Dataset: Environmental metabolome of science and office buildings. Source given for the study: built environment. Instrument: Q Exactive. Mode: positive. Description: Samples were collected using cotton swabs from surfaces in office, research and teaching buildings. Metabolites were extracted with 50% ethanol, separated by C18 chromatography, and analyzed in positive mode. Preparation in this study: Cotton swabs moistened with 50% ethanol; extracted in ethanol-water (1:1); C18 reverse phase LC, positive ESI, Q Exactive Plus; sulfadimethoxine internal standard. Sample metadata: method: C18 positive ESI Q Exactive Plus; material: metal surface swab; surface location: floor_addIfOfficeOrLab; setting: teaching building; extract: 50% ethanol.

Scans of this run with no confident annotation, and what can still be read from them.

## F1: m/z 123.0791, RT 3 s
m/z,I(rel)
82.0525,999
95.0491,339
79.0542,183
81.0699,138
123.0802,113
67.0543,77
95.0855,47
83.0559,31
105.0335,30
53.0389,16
The ion is C8H11O+.

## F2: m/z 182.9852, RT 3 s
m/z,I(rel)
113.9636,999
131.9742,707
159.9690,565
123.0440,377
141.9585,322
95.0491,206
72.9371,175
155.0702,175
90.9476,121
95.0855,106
Reads as iron adduct ion (FeC5H7N2O2+).

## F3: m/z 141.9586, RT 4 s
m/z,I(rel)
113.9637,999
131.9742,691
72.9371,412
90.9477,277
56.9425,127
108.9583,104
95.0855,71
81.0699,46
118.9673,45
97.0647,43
Reads as inorganic or metal-containing ion.

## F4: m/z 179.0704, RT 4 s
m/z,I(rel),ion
137.0822,999,
147.0440,535,C9H7O2+ loss of CH4O
105.0335,338,C7H5O+ loss of C3H6O2
179.0694,338,C10H11O3+ precursor
119.0492,216,C8H7O+ loss of C2H4O2
95.0604,180,
161.0597,165,C10H9O2+ loss of H2O
73.0284,152,C3H5O2+
55.0181,109,C3H3O+
151.0755,82,C9H11O2+ loss of CO
The ion is C10H11O3+.

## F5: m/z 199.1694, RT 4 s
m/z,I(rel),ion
69.0700,999,C5H9+
181.0860,764,
83.0855,592,C6H11+
74.0964,480,
139.0390,480,
95.0492,474,C6H7O+
97.1013,444,C7H13+
81.0699,434,C6H9+
55.0545,420,C4H7+
95.0855,390,C7H11+
Likely formula C12H22O2 ([M+H]+, ion C12H23O2+).
Possible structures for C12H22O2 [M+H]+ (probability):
  5-Dodecanolide, CCCCCCCC1CCCC(=O)O1 (0.14)
  3Z-Decenyl acetate, CCCCCCC=CCCOC(C)=O (0.04)
  not listed (0.82)

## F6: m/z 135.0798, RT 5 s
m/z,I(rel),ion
135.0797,999,C9H11O+ precursor
107.0855,629,C8H11+ loss of CO
93.0447,449,
94.0525,390,
107.0491,306,C7H7O+ loss of C2H4
79.0542,233,C6H7+ loss of C3H4O
88.0392,205,
93.0698,140,C7H9+ loss of C2H2O
91.0540,133,C7H7+ loss of C2H4O
74.0600,91,
Best ion formula, uncertain: C9H11O+. The call may need more than this one scan.

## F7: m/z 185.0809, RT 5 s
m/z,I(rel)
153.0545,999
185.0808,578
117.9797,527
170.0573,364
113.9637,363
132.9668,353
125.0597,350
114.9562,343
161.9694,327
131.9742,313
Likely formula C9H12O4 ([M+H]+, ion C9H13O4+).

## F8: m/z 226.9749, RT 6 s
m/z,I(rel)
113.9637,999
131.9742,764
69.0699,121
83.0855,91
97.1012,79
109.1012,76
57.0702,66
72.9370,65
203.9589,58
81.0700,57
Reads as iron adduct ion (FeC6H7N2O4+).

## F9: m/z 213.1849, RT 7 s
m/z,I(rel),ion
88.0757,999,
69.0699,866,C5H9+
83.0854,647,C6H11+
153.0908,585,
97.1012,531,C7H13+
57.0702,492,C4H9+
167.0701,448,
95.0855,435,C7H11+
55.0545,398,C4H7+
153.0546,395,
Likely formula C13H24O2 ([M+H]+, ion C13H25O2+).

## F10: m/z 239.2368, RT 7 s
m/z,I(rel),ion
89.0596,999,
57.0702,912,C4H9+
95.0855,884,C7H11+
109.1011,581,C8H13+
81.0698,569,C6H9+
71.0855,550,C5H11+
83.0854,402,C6H11+
133.0859,359,
85.1010,350,C6H13+
69.0699,344,C5H9+
The ion is C16H31O+.

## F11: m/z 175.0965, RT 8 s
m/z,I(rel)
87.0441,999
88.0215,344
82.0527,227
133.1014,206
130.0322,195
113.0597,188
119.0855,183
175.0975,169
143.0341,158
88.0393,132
Best ion formula, uncertain: C8H15O4+.

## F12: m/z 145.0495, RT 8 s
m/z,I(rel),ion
121.9661,999,
85.0283,902,C4H5O2+ loss of C2H4O2
118.9673,687,
145.0503,588,C6H9O4+ precursor
99.0443,490,C5H7O2+ loss of CH2O2
122.0192,438,
71.0493,285,C4H7O+ loss of C2H2O3
83.0128,278,C4H3O2+ loss of C2H6O2
89.0595,261,C4H9O2+ loss of C2O2
127.0390,258,C6H7O3+ loss of H2O
The ion is C6H9O4+.

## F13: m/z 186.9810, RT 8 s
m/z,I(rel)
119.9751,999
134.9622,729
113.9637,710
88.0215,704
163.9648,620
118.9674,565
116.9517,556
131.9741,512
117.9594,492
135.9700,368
Reads as inorganic or metal-containing ion.

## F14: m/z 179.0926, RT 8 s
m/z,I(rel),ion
137.0822,999,C6H9N4+ loss of C2H2O
147.0440,526,
105.0335,324,
119.0492,204,
95.0604,170,C5H7N2+ loss of C3H4N2O
179.0926,162,C8H11N4O+ precursor
73.0284,155,
161.0597,154,
55.0182,117,C3H3O+
155.9747,77,
Likely formula C8H10N4O ([M+H]+, ion C8H11N4O+). A better scan would help confirm this.

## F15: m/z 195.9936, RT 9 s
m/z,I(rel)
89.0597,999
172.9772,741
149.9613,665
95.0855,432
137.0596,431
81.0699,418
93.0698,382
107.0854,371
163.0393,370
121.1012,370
Reads as iron adduct ion (FeC6H8N2O2+). A better scan would help confirm this.

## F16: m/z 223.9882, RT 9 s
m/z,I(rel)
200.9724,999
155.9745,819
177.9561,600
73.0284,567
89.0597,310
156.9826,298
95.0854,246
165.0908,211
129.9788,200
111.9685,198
Reads as inorganic or metal-containing ion. A better scan would help confirm this.

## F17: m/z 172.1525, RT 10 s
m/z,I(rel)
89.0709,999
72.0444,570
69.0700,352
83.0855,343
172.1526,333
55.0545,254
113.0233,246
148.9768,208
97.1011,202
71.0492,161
Likely formula C9H18N2O ([M+H]+, ion C9H19N2O+). What was isolated is the M+1 isotope of that ion.

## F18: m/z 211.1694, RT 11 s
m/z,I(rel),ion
113.9636,999,
95.0855,754,C7H11+
131.9742,685,
109.1012,593,C8H13+
81.0699,578,C6H9+
57.0338,487,C3H5O+
151.0390,429,
149.0598,383,
67.0543,370,C5H7+
105.0335,359,
Likely formula C13H22O2 ([M+H]+, ion C13H23O2+).

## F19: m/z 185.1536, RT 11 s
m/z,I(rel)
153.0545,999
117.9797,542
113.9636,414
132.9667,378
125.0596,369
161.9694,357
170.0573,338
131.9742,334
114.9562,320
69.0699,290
Likely formula C11H20O2 ([M+H]+, ion C11H21O2+). Much of the strong signal is not assigned to this ion.

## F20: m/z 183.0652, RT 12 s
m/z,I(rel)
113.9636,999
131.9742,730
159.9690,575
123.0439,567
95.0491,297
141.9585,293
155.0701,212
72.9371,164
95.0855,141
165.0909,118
Likely formula C9H10O4 ([M+H]+, ion C9H11O4+). Much of the strong signal is not assigned to this ion.

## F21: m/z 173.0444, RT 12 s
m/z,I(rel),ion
113.0232,999,C5H5O3+ loss of C2H4O2
149.9609,486,
173.0443,476,C7H9O5+ precursor
95.0854,444,
85.0284,439,C4H5O2+ loss of C3H4O3
71.0492,426,C4H7O+
99.0440,405,C5H7O2+ loss of C2H2O3
81.0699,400,
113.0596,393,
57.0701,353,C4H9+
Best ion formula, uncertain: C7H9O5+.

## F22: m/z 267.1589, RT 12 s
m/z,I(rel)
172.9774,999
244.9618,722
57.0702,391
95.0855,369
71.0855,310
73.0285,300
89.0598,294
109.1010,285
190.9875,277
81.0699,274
Best ion formula, uncertain: C15H23O4+. Much of the strong signal is not assigned to this ion.

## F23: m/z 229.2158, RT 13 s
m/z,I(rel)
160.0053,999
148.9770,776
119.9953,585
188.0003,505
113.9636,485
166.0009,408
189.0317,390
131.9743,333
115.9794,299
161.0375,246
Best ion formula, uncertain: C14H29O2+. A better scan would help confirm this. Much of the strong signal is not assigned to this ion.

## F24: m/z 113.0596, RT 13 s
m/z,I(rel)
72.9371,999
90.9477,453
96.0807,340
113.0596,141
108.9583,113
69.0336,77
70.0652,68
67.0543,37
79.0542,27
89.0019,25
The ion is C6H9O2+. A better scan would help confirm this. Much of the strong signal is not assigned to this ion.

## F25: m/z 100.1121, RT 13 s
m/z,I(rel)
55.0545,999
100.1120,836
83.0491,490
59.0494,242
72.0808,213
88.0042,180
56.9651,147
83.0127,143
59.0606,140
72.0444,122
Likely formula C6H13N ([M+H]+, ion C6H14N+).

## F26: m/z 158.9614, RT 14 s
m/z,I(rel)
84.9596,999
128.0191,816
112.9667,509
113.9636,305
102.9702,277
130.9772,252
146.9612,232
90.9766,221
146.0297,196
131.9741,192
Reads as inorganic or metal-containing ion.

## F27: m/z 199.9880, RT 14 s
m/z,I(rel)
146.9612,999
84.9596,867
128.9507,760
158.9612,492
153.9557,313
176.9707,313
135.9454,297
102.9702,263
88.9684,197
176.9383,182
Reads as inorganic or metal-containing ion.

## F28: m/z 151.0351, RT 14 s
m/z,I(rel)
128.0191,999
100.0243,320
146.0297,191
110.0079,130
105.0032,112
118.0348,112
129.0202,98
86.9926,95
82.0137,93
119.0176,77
Reads as magnesium adduct ion (MgC5H7N2O2+).

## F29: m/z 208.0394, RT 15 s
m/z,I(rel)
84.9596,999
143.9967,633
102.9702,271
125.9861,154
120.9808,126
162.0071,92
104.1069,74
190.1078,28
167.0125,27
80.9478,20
Reads as calcium adduct ion (CaC7H10N3O2+).

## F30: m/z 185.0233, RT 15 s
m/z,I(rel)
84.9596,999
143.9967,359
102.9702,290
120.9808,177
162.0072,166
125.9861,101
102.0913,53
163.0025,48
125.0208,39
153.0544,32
Reads as calcium adduct ion (CaC5H9N2O3+).

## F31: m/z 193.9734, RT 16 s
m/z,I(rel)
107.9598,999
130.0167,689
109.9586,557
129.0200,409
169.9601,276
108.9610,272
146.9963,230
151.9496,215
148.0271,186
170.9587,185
No formula scored well. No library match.

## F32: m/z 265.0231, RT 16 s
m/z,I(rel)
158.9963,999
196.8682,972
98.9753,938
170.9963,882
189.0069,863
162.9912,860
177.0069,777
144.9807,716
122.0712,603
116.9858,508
Reads as calcium adduct ion (CaC7H13O8+).

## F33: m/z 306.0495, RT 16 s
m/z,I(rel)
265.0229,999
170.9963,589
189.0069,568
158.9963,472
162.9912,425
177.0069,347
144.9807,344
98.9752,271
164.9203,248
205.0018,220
Reads as metal adduct ion.

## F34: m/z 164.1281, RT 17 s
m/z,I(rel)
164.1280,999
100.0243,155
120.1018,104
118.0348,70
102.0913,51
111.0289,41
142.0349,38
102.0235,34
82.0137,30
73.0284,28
Best ion formula, uncertain: C7H18NO3+.
